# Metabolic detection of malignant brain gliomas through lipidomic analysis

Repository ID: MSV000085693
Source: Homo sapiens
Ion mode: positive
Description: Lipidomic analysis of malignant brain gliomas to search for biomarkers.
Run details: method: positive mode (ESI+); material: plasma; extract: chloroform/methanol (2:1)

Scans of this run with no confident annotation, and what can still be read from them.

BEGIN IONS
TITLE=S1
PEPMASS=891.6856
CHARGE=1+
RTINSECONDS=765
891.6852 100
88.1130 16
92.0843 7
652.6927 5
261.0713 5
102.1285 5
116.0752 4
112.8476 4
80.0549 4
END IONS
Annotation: Ion formula C55H96KO6+; adduct and structure open. Another ion of the same compound would help confirm this.

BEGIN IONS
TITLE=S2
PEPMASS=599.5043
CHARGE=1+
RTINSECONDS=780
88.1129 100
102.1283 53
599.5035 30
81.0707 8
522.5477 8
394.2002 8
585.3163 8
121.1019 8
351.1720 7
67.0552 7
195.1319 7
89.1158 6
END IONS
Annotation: Fragments with one fitting formula: 121.1019 C9H13+, 102.1283 C6H16N+, 88.1129 C5H14N+, 81.0707 C6H9+, 67.0552 C5H7+. No confident formula. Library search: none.

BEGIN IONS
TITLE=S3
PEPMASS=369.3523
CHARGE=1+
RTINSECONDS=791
369.3519 100 C27H45+ precursor
81.0707 45 C6H9+
147.1173 37 C11H15+
88.1128 36
161.1328 33 C12H17+
95.0864 29 C7H11+
109.1020 25 C8H13+
135.1171 24 C10H15+
93.0707 18 C7H9+
105.0708 17 C8H9+
69.0708 16 C5H9+
149.1329 15 C11H17+
175.1485 15 C13H19+
83.0863 15 C6H11+
END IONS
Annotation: Ion formula probably C27H45+. Possibly formed in the source.

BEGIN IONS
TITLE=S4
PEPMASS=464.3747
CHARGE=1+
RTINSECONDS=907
74.0973 100 C4H12N+
88.1128 15 C5H14N+
102.1283 13 C6H16N+
59.0613 5
290.7993 2
98.9187 2
END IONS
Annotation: Ion formula probably C28H50NO4+.

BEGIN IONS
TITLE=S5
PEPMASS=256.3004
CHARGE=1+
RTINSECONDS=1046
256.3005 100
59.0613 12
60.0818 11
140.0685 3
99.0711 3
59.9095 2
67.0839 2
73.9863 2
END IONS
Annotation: Ion formula C17H38N+; adduct and structure open.
